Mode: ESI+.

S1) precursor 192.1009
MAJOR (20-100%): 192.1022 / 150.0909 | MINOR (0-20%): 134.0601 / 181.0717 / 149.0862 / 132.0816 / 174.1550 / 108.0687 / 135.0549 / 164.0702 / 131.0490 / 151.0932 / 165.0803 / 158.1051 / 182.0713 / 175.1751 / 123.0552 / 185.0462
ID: Ion formula probably C11H14NO2+. Estimated probability 0.89. It comes off at 2.3 min.
Peaks:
  m/z 192.1022 C11H14NO2+ (precursor)
  m/z 164.0702 C9H10NO2+ (C2H4 lost)
  m/z 150.0909 C9H12NO+ (C2H2O lost)
  m/z 134.0601 C8H8NO+ (C3H6O lost)
  m/z 132.0816 C9H10N+ (C2H4O2 lost)
  m/z 131.0490 C9H7O+ (C2H7NO lost)

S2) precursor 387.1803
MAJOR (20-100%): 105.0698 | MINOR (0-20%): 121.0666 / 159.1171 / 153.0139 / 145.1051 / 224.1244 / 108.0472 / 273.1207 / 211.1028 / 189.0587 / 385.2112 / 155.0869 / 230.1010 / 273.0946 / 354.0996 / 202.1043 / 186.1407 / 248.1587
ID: Ion formula probably C22H27O6+. Estimated probability 0.57. It comes off at 4.7 min.
Possible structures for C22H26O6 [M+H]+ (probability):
  Cc1ccc(C2OC3COC(c4ccc(C)cc4)OC3C(C(O)CO)O2)cc1 (50%)
  something else (50%)
Peaks:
  m/z 159.1171 C12H15+
  m/z 105.0698 C8H9+

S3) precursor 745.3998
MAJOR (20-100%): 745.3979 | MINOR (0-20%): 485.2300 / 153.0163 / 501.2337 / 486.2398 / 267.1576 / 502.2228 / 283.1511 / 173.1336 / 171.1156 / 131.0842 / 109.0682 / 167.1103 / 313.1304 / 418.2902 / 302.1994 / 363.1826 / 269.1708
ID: No formula scored well. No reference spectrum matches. It comes off at 4.8 min.

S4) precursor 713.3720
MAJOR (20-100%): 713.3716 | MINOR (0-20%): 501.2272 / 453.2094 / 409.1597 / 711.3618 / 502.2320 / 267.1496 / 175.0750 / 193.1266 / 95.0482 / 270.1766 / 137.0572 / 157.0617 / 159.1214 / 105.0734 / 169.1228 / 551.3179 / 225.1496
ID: Neutral losses: C6H10O5 to 551.3179. Small ions: 169.1228 C10H17O2+. No formula scored well. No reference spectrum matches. It comes off at 4.9 min.

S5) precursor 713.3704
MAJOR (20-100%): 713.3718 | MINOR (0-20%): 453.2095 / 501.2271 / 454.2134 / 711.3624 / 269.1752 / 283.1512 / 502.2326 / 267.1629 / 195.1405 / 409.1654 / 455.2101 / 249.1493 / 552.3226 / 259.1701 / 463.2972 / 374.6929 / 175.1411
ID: No formula scored well. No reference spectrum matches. It comes off at 4.9 min.

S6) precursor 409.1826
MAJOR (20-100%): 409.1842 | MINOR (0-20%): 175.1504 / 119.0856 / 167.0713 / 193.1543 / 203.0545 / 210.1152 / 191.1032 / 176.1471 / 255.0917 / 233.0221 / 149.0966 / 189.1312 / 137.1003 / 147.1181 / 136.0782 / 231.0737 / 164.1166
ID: Small ions: 149.0966 C10H13O+, 119.0856 C9H11+. No formula scored well. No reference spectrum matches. It comes off at 2.4 min.

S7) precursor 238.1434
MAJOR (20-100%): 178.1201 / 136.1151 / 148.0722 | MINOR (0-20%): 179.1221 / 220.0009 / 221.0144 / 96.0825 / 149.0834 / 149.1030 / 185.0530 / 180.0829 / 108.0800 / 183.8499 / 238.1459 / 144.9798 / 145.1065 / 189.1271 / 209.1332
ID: Composition C13H20NO3+; not identified further. This scan alone may not settle the call. Some main peaks are unassigned, so the spectrum may be mixed. It comes off at 4.7 min.

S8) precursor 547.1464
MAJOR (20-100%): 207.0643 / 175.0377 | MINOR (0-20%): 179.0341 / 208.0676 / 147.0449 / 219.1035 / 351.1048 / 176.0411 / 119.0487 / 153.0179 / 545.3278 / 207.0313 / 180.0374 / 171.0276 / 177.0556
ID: Ion C26H27O13+, likely [M+H]+ of C26H26O13; structure open. Estimated probability 0.76. It comes off at 3.5 min.
Possible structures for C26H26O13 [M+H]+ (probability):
  COc1cc(C=CC(=O)OCC2OC(Oc3cc4oc(=O)ccc4cc3O)C(O)C(O)C2O)cc(OC)c1O (in silico) (6%)
  COc1cc(C=CC(=O)OCC2OC(Oc3cc4ccc(=O)oc4cc3O)C(O)C(O)C2O)cc(OC)c1O (in silico) (6%)
  something else (88%)
Peaks:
  m/z 351.1048 C17H19O8+
  m/z 207.0643 C11H11O4+
  m/z 179.0341 C9H7O4+
  m/z 175.0377 C10H7O3+
  m/z 147.0449 C9H7O2+
  m/z 119.0487 C8H7O+

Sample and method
Sample origin: Acer (maple)
MS platform: maXis
Material: maple leaves
Method: maXis Q-TOF, C18, positive ESI
Extract: DCM:MeOH 2:1
Project: 3DAtta texana fungus garden
